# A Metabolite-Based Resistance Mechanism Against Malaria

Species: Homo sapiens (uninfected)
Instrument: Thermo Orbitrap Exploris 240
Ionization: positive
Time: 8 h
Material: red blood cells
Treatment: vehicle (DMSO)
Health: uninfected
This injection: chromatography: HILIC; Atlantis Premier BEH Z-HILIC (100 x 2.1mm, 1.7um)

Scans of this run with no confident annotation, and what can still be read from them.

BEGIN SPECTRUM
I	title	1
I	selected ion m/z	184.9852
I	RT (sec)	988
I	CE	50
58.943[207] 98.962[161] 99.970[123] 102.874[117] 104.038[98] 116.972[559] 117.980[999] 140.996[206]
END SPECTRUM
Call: Likely inorganic or metal-containing ion. (p = 0.80)

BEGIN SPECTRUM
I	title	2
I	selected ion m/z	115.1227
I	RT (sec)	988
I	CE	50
42.034[54] [C2H4N+ loss of C4H11N] 44.050[77] [C2H6N+ loss of C4H9N] 48.937[47] 48.968[54] 55.054[308] [C4H7+ loss of C2H8N2] 70.065[215] [C4H8N+ loss of C2H7N] 72.081[999] [C4H10N+ loss of C2H5N] 100.914[57] 115.123[61] [precursor]
END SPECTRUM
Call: Likely formula C6H14N2 ([M+H]+, ion C6H15N2+). (p = 0.73).
Ranked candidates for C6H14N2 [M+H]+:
2,4,5-trimethylimidazolidine, CC1NC(C)C(C)N1 (5%)
2-methyl-1,3-diazepane, CC1NCCCCN1 (4%)
N'-ethenylbutane-1,4-diamine, C=CNCCCCN (4%)
2-(aziridin-1-yl)-2-methylpropan-1-amine, CC(C)(CN)N1CC1 (3%)
something else (84%)

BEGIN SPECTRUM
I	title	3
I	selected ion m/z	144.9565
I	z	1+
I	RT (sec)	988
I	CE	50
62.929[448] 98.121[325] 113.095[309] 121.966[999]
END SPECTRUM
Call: Likely inorganic or metal-containing ion. A better scan would help confirm this. (p = 0.78)

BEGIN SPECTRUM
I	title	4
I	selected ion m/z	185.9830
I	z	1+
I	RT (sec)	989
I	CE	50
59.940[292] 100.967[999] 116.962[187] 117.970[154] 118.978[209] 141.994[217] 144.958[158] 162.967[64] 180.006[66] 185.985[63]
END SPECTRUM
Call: Likely inorganic or metal-containing ion. (p = 0.80)

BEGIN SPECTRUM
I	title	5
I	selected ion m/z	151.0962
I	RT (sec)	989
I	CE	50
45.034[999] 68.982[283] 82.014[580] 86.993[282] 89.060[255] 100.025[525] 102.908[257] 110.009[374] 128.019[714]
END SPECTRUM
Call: [M+H]+ of C6H14O4; a weak lead is Triethylene glycol, OCCOCCOCCO or something close to it. Some main peaks are unassigned, so the spectrum may be mixed. The spectrum may be mixed.

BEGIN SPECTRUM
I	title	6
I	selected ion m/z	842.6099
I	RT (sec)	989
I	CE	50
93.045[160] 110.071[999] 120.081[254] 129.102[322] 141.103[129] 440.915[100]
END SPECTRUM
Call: No confident match or formula. The spectrum may be mixed.

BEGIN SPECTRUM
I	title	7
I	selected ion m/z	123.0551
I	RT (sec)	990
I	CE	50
76.094[54] 80.050[174] [C5H6N+ loss of HNCO] 96.044[41] [C5H6NO+ loss of HCN] 123.055[999] [precursor]
END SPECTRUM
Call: Likely formula C6H6N2O ([M+H]+, ion C6H7N2O+). (p = 0.83).
Ranked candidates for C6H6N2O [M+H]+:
Nicotinamide, NC(=O)c1cccnc1 (49%)
Isonicotinamide, NC(=O)c1ccncc1 (15%)
CC1=NNC(=O)C12C=C2 (in silico) (3%)
something else (33%)

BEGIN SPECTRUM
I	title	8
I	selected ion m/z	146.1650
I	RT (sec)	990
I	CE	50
58.065[164] [C3H8N+ loss of C4H12N2] 72.081[999] [C4H10N+ loss of C3H10N2] 112.112[164] 146.165[173] [precursor]
END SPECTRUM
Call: Likely spermidine, NCCCCNCCCN or a close isomer (C7H19N3, [M+H]+). (p = 0.84).
Ranked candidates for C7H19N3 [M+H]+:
spermidine, NCCCCNCCCN (45%)
something else (55%)

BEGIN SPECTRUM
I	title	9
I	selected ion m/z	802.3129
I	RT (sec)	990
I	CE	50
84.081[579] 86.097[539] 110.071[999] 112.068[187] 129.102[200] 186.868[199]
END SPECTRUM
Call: No annotation. The spectrum may be mixed.

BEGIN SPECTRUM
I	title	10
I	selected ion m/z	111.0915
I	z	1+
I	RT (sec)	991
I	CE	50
42.034[19] [C2H4N+ loss of C4H7N] 70.065[226] [C4H8N+ loss of C2H3N] 111.092[999] [precursor]
END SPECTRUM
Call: The ion is C6H11N2+. A better scan would help confirm this. (p = 0.97)

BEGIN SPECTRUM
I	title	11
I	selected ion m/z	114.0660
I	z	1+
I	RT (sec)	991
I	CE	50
44.049[860] [C2H6N+ loss of C2H2N2O] 58.065[72] [C3H8N+ loss of CN2O] 68.049[97] 72.081[187] 86.071[78] [C3H8N3+ loss of CO] 114.066[999] [precursor]
END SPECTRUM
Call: [M+H]+ of C4H7N3O, probably Creatinine, CN1CC(=O)NC1=N. (p = 0.86).
Ranked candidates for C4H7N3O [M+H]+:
Creatinine, CN1CC(=O)NC1=N (86%)
something else (14%)

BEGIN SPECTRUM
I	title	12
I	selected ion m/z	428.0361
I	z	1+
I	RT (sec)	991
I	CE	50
99.012[163] 136.062[999] [C5H6N5+] 236.184[195] 288.176[177] 383.763[201] 400.094[173]
END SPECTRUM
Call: [M+H]+ of C10H15N5O10P2; a weak lead is Adenosine 3',5'-diphosphate, Nc1ncnc2c1ncn2C1OC(COP(=O)(O)O)C(OP(=O)(O)O)C1O or something close to it. (p = 0.56).
Ranked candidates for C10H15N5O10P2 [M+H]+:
Adenosine 5'-diphosphate, Nc1ncnc2c1ncn2C1OC(COP(=O)(O)OP(=O)(O)O)C(O)C1O (21%)
adenosine-2'-5'-diphosphate, Nc1ncnc2c1ncn2C1OC(COP(=O)(O)O)C(O)C1OP(=O)(O)O (6%)
Adenosine 3',5'-diphosphate, Nc1ncnc2c1ncn2C1OC(COP(=O)(O)O)C(OP(=O)(O)O)C1O (5%)
something else (68%)

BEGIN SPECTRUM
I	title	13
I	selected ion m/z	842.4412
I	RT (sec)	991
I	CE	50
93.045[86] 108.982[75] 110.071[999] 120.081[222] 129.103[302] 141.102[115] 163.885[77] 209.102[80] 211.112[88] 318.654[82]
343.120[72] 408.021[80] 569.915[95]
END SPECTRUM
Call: No confident match or formula. The spectrum may be mixed.

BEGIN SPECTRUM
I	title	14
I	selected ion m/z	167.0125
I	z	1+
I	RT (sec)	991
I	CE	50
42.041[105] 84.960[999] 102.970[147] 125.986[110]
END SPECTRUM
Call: Likely inorganic or metal-containing ion. (p = 0.65)

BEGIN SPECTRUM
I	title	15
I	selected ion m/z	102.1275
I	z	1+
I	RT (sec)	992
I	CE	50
46.065[53] [C2H8N+ loss of C4H8] 58.065[56] [C3H8N+ loss of C3H8] 66.013[50] 74.097[134] [C4H12N+ loss of C2H4] 102.128[999] [precursor]
END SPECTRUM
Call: [M+H]+ of C6H15N, probably Triethylamine, CCN(CC)CC. (p = 0.70).
Ranked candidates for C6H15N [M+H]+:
Triethylamine, CCN(CC)CC (70%)
something else (30%)

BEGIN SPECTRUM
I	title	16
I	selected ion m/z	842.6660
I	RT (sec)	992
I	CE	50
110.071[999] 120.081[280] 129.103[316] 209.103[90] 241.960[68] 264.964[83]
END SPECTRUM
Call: No confident match or formula. The spectrum may be mixed.

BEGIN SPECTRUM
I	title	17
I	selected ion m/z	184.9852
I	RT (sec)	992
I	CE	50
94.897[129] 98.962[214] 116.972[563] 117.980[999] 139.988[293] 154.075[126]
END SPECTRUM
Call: Likely inorganic or metal-containing ion. (p = 0.80)

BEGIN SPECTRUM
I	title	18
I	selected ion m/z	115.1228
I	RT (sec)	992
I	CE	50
44.050[62] [C2H6N+ loss of C4H9N] 55.054[273] [C4H7+ loss of C2H8N2] 70.065[201] [C4H8N+ loss of C2H7N] 72.081[999] [C4H10N+ loss of C2H5N] 115.123[70] [precursor]
END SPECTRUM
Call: Likely formula C6H14N2 ([M+H]+, ion C6H15N2+). (p = 0.74).
Ranked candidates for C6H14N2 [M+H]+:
2,4,5-trimethylimidazolidine, CC1NC(C)C(C)N1 (5%)
2-methyl-1,3-diazepane, CC1NCCCCN1 (4%)
N'-ethenylbutane-1,4-diamine, C=CNCCCCN (4%)
2-(aziridin-1-yl)-2-methylpropan-1-amine, CC(C)(CN)N1CC1 (3%)
something else (84%)

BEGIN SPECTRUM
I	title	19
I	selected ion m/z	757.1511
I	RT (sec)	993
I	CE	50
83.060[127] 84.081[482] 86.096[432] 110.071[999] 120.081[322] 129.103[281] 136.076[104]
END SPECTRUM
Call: Not annotated. The spectrum may be mixed.

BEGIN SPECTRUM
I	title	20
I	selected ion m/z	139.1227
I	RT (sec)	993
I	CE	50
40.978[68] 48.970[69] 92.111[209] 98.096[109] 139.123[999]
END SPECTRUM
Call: Ion formula probably C8H15N2+.

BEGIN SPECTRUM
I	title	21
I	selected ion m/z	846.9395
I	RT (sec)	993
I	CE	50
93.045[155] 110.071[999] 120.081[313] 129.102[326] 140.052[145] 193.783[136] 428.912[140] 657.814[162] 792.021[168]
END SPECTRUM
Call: Unknown. The spectrum may be mixed.

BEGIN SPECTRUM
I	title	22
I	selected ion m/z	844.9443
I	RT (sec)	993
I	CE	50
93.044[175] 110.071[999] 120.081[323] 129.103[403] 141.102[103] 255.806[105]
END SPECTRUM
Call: Unknown. The spectrum may be mixed.
